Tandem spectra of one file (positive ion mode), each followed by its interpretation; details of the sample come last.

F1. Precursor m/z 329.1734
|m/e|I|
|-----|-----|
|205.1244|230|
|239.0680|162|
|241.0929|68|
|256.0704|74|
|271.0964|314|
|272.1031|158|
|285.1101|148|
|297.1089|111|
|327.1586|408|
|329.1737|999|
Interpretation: Best ion formula, uncertain: C18H26NaO4+. RT 8.3 min.

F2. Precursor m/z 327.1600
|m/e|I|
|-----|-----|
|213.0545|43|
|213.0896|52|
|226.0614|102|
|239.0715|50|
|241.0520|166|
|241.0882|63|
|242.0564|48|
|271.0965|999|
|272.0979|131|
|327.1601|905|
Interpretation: C20H23O4+; most likely C20H22O4 as [M+H]+. No structure assigned. Estimated probability 0.80. RT 8.3 min.
Peak assignments: 213.0545 = C13H9O3+; 239.0715 = C15H11O3+ (loss of C5H12O); 271.0965 = C16H15O4+ (loss of C4H8); 327.1601 = C20H23O4+ precursor

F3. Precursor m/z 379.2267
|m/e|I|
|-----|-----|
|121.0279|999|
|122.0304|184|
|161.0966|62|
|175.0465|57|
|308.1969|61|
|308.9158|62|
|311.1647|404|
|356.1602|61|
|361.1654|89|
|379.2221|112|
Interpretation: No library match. Formula: undetermined. Neutral losses: C5H8 to 311.1647. RT 8.3 min.

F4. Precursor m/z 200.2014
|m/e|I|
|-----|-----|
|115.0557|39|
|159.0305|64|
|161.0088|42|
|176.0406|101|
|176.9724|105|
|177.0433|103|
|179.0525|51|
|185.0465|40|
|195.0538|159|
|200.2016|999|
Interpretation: Best ion formula, uncertain: C12H26NO+. A better scan would help confirm this. RT 8.3 min.

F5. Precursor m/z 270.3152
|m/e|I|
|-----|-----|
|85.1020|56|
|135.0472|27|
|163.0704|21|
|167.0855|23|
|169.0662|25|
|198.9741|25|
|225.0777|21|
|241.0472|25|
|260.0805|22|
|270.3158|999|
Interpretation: Composition C18H40N+; not identified further. A better scan would help confirm this. RT 8.3 min.

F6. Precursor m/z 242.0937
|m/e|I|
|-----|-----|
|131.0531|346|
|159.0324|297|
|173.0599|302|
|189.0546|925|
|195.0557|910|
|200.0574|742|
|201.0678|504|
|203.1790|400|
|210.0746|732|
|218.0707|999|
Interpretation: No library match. Formula: undetermined. RT 8.3 min.

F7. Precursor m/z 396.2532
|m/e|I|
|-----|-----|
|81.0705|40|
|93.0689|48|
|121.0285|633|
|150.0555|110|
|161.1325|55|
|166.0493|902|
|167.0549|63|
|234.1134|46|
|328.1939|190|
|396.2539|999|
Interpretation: Best ion formula, uncertain: C25H34NO3+. Estimated probability 0.89. RT 8.3 min.
Peak assignments: 81.0705 = C6H9+; 121.0285 = C7H5O2+; 150.0555 = C8H8NO2+; 161.1325 = C12H17+; 166.0493 = C8H8NO3+; 234.1134 = C13H16NO3+; 396.2539 = C25H34NO3+ precursor

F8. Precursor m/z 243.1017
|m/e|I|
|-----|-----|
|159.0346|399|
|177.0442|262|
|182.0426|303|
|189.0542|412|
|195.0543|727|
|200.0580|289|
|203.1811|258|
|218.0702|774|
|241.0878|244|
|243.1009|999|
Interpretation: Best ion formula, uncertain: C15H15O3+. Much of the strong signal is not assigned to this ion. RT 8.3 min.

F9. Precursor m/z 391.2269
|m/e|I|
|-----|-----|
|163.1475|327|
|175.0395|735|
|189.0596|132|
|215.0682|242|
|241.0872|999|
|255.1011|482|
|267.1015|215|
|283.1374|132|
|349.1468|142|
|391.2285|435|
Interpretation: Best ion formula, uncertain: C26H31O3+. A better scan would help confirm this. Estimated probability 0.78. RT 8.4 min.
Peak assignments: 163.1475 = C12H19+; 175.0395 = C10H7O3+; 255.1011 = C16H15O3+; 267.1015 = C17H15O3+; 391.2285 = C26H31O3+ precursor

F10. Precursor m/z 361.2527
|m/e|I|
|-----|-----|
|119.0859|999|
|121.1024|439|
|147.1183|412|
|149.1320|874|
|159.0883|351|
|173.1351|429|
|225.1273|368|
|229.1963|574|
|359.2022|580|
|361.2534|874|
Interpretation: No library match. Formula: undetermined. Low-mass fragments fit 119.0859 C9H11+. RT 8.4 min.

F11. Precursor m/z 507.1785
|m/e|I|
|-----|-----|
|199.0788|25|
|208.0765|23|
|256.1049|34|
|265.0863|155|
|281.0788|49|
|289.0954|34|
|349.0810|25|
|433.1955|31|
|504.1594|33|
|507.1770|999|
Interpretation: Best ion formula, uncertain: C30H28NaO6+. A better scan would help confirm this. RT 8.4 min.

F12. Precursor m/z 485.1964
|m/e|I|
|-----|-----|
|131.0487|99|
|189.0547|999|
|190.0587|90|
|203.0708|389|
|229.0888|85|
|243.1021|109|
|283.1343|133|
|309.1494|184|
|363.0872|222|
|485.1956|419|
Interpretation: C30H29O6+; most likely C30H28O6 as [M+H]+. No structure assigned. Class: Coumarins and derivatives. Estimated probability 0.89. RT 8.4 min.
Peak assignments: 131.0487 = C9H7O+; 189.0547 = C11H9O3+; 203.0708 = C12H11O3+; 243.1021 = C15H15O3+; 309.1494 = C20H21O3+; 363.0872 = C21H15O6+; 485.1956 = C30H29O6+ precursor

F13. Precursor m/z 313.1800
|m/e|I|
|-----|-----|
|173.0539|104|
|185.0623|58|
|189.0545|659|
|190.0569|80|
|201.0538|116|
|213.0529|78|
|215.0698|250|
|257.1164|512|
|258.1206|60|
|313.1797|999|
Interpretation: C20H25O3+; most likely C20H24O3 as [M+H]+. No structure assigned. A better scan would help confirm this. Estimated probability 0.71. RT 8.5 min.
Peak assignments: 189.0545 = C11H9O3+; 215.0698 = C13H11O3+ (loss of C7H14); 313.1797 = C20H25O3+ precursor

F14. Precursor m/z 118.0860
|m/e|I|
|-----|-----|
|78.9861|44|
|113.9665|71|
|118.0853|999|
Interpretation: Best ion formula, uncertain: C5H12NO2+. A better scan would help confirm this. RT 8.5 min.

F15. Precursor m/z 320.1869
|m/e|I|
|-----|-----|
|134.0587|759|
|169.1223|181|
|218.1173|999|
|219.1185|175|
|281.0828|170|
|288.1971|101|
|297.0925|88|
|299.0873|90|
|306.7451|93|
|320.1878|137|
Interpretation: Best ion formula, uncertain: C18H26NO4+. A better scan would help confirm this. RT 8.6 min.

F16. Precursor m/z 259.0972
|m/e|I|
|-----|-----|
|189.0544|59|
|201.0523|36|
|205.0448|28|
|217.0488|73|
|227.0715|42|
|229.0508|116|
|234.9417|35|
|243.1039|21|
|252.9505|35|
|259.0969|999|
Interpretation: C15H15O4+; most likely C15H14O4 as [M+H]+. No structure assigned. RT 8.6 min.

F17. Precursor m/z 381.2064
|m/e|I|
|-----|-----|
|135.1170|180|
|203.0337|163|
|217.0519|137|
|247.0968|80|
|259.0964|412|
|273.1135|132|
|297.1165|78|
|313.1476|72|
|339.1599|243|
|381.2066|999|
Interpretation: C24H29O4+; most likely C24H28O4 as [M+H]+. No structure assigned. Estimated probability 0.76. RT 8.6 min.
Peak assignments: 135.1170 = C10H15+; 203.0337 = C11H7O4+; 247.0968 = C14H15O4+; 259.0964 = C15H15O4+; 339.1599 = C21H23O4+ (loss of C3H6); 381.2066 = C24H29O4+ precursor
Ranked candidates for C24H28O4 [M+H]+: Kinocoumarin, C=CC(C)(C)C1=Cc2c(c(C(C)(C)C=C)c3oc(=O)ccc3c2O)OC1(C)C: 0.08; Clausarin, C=CC(C)(C)c1cc2c(O)c3c(c(C(C)(C)C=C)c2oc1=O)OC(C)(C)C=C3: 0.06; none of these: 0.86

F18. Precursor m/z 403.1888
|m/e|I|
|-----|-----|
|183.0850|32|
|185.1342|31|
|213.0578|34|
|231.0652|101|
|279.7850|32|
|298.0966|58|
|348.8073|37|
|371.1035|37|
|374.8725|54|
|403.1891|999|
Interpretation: Best ion formula, uncertain: C24H28NaO4+. Another ion of the same compound would help confirm this. RT 8.6 min.

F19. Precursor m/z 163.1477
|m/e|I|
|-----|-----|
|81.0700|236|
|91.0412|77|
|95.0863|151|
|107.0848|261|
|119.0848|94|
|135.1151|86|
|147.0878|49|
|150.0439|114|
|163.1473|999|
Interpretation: Composition C12H19+; not identified further. A better scan would help confirm this. Estimated probability 0.92. RT 8.6 min.
Peak assignments: 81.0700 = C6H9+ (loss of C6H10); 95.0863 = C7H11+ (loss of C5H8); 107.0848 = C8H11+ (loss of C4H8); 119.0848 = C9H11+ (loss of C3H8); 163.1473 = C12H19+ precursor

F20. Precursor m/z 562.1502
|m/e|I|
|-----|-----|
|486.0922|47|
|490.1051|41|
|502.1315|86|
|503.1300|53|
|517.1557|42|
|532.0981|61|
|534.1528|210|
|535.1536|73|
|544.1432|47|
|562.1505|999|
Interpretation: Best ion formula, uncertain: C33H24NO8+. RT 8.6 min.

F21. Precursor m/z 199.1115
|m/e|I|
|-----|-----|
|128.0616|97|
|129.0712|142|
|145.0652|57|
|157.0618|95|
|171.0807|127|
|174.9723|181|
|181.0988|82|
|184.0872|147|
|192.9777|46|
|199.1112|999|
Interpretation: Composition C14H15O+; not identified further. A better scan would help confirm this. RT 8.7 min.

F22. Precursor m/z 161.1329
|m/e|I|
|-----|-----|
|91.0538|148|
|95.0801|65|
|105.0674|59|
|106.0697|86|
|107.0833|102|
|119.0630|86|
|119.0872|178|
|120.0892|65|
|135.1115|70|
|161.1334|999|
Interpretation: Best ion formula, uncertain: C12H17+. RT 8.7 min.

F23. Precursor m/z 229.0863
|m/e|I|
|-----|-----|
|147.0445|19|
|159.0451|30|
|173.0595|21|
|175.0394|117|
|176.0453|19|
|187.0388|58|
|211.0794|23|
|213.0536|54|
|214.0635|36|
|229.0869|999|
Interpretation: C14H13O3+; most likely C14H12O3 as [M+H]+. No structure assigned. Class: Coumarins and derivatives. A better scan would help confirm this. Estimated probability 0.80. RT 8.7 min.
Peak assignments: 147.0445 = C9H7O2+ (loss of C5H6O); 159.0451 = C10H7O2+ (loss of C4H6O); 173.0595 = C11H9O2+ (loss of C3H4O); 175.0394 = C10H7O3+ (loss of C4H6); 187.0388 = C11H7O3+ (loss of C3H6); 214.0635 = C13H10O3+•; 229.0869 = C14H13O3+ precursor
Ranked candidates for C14H12O3 [M+H]+: Seselin, CC1(C)C=Cc2c(ccc3ccc(=O)oc23)O1: 0.08; angenomalin, C=C(C)C1Cc2c(ccc3ccc(=O)oc23)O1: 0.07; none of these: 0.85

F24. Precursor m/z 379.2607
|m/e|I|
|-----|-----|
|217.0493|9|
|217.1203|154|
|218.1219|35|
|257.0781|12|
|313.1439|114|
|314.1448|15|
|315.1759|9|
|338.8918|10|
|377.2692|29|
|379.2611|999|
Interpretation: Composition C24H36NaO2+; not identified further. Another ion of the same compound would help confirm this. RT 8.7 min.

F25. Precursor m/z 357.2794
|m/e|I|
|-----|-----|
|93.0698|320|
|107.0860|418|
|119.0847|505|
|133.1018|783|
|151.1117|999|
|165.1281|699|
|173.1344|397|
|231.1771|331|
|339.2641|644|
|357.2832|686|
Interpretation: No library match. Ranked ion formulas (unconfirmed): C24H37O2+ (45% of fragment height). Under C24H37O2+: fragments: 165.1281 C11H17O+, 151.1117 C10H15O+, 133.1018 C10H13+, 119.0847 C9H11+, 107.0860 C8H11+, 93.0698 C7H9+. RT 8.7 min.

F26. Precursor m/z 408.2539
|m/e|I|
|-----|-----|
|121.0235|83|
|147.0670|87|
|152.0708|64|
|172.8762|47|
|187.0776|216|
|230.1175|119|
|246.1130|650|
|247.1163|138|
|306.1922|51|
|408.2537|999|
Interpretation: Best ion formula, uncertain: C26H34NO3+. Estimated probability 0.58. RT 8.7 min.
Peak assignments: 152.0708 = C8H10NO2+; 230.1175 = C14H16NO2+; 246.1130 = C14H16NO3+; 408.2537 = C26H34NO3+ precursor

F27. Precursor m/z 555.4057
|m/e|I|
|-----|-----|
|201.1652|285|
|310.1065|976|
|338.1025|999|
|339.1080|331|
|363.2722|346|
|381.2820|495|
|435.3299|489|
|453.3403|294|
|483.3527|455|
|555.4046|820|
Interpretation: Best ion formula, uncertain: C35H55O5+. A better scan would help confirm this. RT 8.7 min.

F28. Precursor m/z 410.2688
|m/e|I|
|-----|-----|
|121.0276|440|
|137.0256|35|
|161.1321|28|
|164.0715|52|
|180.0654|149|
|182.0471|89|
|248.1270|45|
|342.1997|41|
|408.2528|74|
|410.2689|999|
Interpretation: Best ion formula, uncertain: C26H36NO3+. A better scan would help confirm this. Estimated probability 0.77. RT 8.8 min.
Peak assignments: 121.0276 = C7H5O2+; 161.1321 = C12H17+; 164.0715 = C9H10NO2+; 180.0654 = C9H10NO3+; 410.2689 = C26H36NO3+ precursor

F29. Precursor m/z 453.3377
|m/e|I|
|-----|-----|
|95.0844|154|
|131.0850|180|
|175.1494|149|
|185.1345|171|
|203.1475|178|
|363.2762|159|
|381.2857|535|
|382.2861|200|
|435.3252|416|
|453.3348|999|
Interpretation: Best ion formula, uncertain: C30H45O3+. RT 8.8 min.

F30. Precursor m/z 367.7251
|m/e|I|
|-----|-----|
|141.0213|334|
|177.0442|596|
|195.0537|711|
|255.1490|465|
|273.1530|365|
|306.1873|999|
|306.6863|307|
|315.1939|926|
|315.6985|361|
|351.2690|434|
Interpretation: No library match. Formula: undetermined. RT 8.8 min.

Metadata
Species: Citrus sinensis
Mass spectrometer: maXis 4G
Study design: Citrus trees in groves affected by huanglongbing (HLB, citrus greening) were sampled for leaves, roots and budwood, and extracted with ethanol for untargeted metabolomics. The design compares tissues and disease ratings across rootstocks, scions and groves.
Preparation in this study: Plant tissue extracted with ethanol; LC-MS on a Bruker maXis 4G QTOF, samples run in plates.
Material: Roots
Genotype: rootstock: Sour Orange
Hlb disease rating: 2
Strain: Parson Brown
Health: Survivor
Study: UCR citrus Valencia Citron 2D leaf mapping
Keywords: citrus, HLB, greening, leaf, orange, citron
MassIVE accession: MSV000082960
